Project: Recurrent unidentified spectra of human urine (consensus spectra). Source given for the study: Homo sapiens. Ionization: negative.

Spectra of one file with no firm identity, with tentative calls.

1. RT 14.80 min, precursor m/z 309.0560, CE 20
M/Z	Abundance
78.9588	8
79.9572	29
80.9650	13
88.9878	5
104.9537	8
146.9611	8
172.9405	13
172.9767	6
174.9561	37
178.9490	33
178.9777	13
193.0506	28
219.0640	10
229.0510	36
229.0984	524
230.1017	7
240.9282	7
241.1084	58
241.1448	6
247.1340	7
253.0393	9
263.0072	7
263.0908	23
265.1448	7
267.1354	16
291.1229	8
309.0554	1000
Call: Precursor loses SO3 to 229.0984. Formula candidates: C13H13N2O5S- (score 0.43, explains 46%). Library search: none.

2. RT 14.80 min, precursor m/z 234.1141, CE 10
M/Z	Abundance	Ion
116.0716	231	C5H10NO2-
166.9243	40
198.0853	7
216.9220	12
234.1137	1000	C13H16NO3- precursor
Call: Best ion formula, uncertain: C13H16NO3-. Estimated probability 0.70.

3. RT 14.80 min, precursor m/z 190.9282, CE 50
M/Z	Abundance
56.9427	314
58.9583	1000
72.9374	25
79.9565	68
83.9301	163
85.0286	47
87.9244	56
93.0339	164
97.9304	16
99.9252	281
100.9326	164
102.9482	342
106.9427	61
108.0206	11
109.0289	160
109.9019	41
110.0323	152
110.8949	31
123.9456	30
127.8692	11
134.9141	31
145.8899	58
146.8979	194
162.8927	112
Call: Likely inorganic or metal-containing ion. Estimated probability 0.80.

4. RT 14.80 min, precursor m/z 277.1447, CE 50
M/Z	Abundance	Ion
57.0337	32
59.0130	45	C2H3O2-
63.9616	81
68.9947	66
72.9922	40	C2HO3-
75.0230	76
78.9852	152
79.9567	153
80.9643	38
93.0340	1000	C6H5O-
94.0370	55
109.0285	38
121.0289	184	C7H5O2-
124.0062	34
125.0233	54	C6H5O3-
125.8723	49
126.9039	31
127.1122	199	C8H15O-
134.0365	87
134.0600	39
134.8937	85
135.0440	71	C8H7O2-
137.0233	59	C7H5O3-
137.0598	41	C8H9O2-
146.8678	94
146.9603	33
147.0079	51
148.8650	35
152.0470	56
164.8350	29
182.0580	163	C9H10O4-•
182.9298	46
183.8336	75
184.8757	44
198.0552	37
233.0557	45
Call: Ion C16H21O4-, likely [M-H]- of C16H22O4; structure open. Estimated probability 0.90.

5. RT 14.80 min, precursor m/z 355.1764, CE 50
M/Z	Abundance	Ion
57.0335	59	C3H5O-
59.0130	171	C2H3O2-
69.0336	56	C4H5O-
71.0130	157	C3H3O2-
74.0236	60
75.0076	93	C2H3O3-
76.0217	179
79.9562	83
81.0333	49	C5H5O-
83.0494	400	C5H7O-
85.0282	116
85.0648	88	C5H9O-
93.0337	228	C6H5O-
95.0491	63	C6H7O-
97.0647	140	C6H9O-
99.0804	58	C6H11O-
111.0443	240	C6H7O2-
118.9651	68
119.0855	51	C9H11-
123.0803	104	C8H11O-
125.8722	157
129.0549	1000	C6H9O3-
130.0580	49
132.0444	56
132.9810	60
135.0802	58
137.0959	140	C9H13O-
145.1012	71	C11H13-
146.9601	107
160.8412	152
160.9754	66
163.1117	62	C11H15O-
172.9903	108
179.0701	53	C10H11O3-
228.9484	168
249.1486	58	C15H21O3-
Call: Best ion formula, uncertain: C18H27O7-. Estimated probability 0.89.

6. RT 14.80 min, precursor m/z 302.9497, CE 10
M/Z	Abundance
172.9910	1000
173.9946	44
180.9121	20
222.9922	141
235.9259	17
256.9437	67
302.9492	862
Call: Precursor loses SO3 to 222.9922. Formula candidates: C8H9Cl2O6S- (score 0.08, explains 94%). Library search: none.

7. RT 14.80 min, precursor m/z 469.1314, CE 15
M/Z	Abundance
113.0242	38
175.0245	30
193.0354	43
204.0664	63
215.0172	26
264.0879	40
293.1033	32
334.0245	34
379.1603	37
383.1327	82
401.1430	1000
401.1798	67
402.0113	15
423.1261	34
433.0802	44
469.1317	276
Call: Formula candidates: C16H25N2O14- (score 0.59, explains 79%). If C16H25N2O14-: fragments: 383.1327 C13H23N2O11-, 264.0879 C13H14NO5-, 204.0664 C11H10NO3-, 193.0354 C6H9O7-. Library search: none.

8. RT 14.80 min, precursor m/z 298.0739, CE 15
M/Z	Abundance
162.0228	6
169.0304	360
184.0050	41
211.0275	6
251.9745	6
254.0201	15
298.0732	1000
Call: Precursor loses C5H7NO3 to 169.0304. Formula candidates: C16H12NO5- (score 0.71, explains 86%). If right, neutral C16H13NO5, [M-H]-. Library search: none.

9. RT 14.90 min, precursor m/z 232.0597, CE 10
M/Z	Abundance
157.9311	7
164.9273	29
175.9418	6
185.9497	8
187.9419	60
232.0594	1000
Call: Likely inorganic or metal-containing ion. This scan alone may not settle the call. Estimated probability 0.78.

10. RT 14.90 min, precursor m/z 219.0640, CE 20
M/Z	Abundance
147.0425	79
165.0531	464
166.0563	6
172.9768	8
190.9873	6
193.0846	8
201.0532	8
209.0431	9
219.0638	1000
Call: Formula candidates: C8H15N2OS2- (score 0.23, explains 57%). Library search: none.

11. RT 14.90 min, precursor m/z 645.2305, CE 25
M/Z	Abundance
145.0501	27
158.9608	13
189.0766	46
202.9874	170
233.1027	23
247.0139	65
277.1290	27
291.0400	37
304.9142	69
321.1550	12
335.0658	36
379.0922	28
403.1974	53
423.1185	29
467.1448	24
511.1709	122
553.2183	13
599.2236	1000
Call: Precursor loses CH2O2 to 599.2236. Formula candidates: C35H37N2O8S- (score 0.20, explains 94%). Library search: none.

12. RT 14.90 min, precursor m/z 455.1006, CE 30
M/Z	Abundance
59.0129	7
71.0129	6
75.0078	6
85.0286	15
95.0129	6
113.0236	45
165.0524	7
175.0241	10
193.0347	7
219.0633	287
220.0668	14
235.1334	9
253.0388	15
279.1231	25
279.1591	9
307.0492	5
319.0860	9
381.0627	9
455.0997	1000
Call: No formula scored well. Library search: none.

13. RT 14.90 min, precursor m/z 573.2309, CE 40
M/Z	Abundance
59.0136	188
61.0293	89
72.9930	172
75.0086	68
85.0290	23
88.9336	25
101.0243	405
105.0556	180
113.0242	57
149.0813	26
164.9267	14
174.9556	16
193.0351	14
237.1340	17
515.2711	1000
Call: By mass alone: 113.0242 C5H5O3-, 105.0556 C4H9O3-, 101.0243 C4H5O3-, 75.0086 C2H3O3-, 72.9930 C2HO3-, 61.0293 C2H5O2-, 59.0136 C2H3O2-. No formula scored well. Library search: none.

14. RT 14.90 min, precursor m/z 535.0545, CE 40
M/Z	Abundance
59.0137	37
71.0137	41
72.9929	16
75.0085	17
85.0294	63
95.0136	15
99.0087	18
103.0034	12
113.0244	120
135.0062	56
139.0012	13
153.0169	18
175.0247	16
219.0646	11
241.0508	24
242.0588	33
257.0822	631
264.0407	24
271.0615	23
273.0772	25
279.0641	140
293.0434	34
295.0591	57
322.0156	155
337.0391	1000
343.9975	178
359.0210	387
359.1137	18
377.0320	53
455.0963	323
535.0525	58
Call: Precursor loses SO3 to 455.0963, C6H8O6 to 359.0210. By mass alone: 113.0244 C5H5O3-, 85.0294 C4H5O2-. Formula candidates: C17H20N4O12PS- (score 0.10, explains 100%). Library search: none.

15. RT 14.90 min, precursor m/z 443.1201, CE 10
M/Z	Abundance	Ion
113.0234	8	C5H5O3-
172.9908	22
175.0242	14	C6H7O6-
443.1196	1000	C19H23O12- precursor
Call: Best ion formula, uncertain: C19H23O12-. Estimated probability 0.71.

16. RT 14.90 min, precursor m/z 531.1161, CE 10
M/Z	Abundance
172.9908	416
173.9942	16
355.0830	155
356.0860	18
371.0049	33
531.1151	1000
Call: Precursor loses C6H8O6 to 355.0830. No formula scored well. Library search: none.
